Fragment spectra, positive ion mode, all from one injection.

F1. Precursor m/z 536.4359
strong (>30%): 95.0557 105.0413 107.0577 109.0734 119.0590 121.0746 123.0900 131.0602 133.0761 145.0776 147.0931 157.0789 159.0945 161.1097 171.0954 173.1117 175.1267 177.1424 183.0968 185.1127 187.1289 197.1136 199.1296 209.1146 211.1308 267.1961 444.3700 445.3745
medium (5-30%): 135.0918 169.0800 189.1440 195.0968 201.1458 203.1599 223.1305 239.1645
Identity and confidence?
Low-mass fragments fit 135.0918 C8H11N2+, 133.0761 C8H9N2+, 131.0602 C8H7N2+. No formula scored well. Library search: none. Retention time: 6.6 min.

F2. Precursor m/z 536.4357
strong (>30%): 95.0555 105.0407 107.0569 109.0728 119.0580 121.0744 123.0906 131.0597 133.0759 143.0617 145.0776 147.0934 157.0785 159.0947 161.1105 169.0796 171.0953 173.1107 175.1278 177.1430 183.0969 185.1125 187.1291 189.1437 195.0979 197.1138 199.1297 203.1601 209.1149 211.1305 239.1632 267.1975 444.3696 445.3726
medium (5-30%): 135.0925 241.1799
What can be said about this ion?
Low-mass fragments fit 133.0759 C8H9N2+. No formula scored well. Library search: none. Retention time: 6.5 min.

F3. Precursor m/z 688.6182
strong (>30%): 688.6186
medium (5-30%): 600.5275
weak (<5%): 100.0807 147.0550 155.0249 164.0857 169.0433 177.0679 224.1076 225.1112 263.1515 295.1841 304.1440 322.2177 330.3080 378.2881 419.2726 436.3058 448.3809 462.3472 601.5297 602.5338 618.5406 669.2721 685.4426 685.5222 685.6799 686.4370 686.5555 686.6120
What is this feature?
Likely inorganic or metal-containing ion. A better scan would help confirm this. Confidence 0.78. Retention time: 6.4 min.

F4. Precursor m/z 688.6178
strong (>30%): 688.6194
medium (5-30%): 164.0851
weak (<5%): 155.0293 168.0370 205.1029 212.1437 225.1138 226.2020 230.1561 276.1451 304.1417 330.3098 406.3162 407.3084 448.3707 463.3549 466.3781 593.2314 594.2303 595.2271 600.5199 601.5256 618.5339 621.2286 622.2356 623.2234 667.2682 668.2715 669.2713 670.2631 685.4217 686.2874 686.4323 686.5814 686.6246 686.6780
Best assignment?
Likely inorganic or metal-containing ion. A better scan would help confirm this. Confidence 0.78. Retention time: 6.5 min.

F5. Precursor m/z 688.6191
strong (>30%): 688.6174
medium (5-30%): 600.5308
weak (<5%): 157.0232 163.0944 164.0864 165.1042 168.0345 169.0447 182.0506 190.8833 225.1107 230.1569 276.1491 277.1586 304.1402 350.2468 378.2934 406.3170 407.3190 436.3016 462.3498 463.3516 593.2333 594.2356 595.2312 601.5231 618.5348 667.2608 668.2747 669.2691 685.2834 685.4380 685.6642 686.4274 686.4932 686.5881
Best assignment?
Likely inorganic or metal-containing ion. A better scan would help confirm this. Confidence 0.78. Retention time: 6.5 min.

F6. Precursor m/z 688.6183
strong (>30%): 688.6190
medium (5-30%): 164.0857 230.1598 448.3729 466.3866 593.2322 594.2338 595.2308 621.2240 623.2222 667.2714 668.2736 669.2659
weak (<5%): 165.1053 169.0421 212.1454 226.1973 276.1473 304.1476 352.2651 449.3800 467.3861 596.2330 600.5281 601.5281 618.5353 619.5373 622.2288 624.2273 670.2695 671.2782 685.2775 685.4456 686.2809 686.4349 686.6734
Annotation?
Likely inorganic or metal-containing ion. A better scan would help confirm this. Confidence 0.77. Retention time: 6.6 min.

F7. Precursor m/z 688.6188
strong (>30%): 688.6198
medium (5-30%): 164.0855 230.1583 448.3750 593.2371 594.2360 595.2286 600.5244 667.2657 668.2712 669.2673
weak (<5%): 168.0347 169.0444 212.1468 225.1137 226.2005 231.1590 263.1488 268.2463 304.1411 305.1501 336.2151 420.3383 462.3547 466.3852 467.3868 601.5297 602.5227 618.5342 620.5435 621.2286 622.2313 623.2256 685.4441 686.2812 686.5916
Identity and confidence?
Likely inorganic or metal-containing ion. A better scan would help confirm this. Confidence 0.78. Retention time: 6.5 min.

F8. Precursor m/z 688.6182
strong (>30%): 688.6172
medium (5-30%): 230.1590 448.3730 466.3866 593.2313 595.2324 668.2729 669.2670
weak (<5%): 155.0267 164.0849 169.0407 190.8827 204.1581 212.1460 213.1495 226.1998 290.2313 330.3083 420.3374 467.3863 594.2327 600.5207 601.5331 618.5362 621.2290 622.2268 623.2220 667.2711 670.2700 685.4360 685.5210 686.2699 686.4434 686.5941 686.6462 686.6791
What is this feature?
Likely inorganic or metal-containing ion. A better scan would help confirm this. Confidence 0.77. Retention time: 6.6 min.

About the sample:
Species: Moorena bouillonii
Acquired on: impact HD
Shrimp association: shrimp
Latitude and longitude as deposited: 10.57 N, 72.63 E
Extract: dichloromethane-methanol (2:1)
Material: cyanobacterial biomass
Setting: Lakshadweep Islands
Project: Moorena bouillonii extracts
Accession: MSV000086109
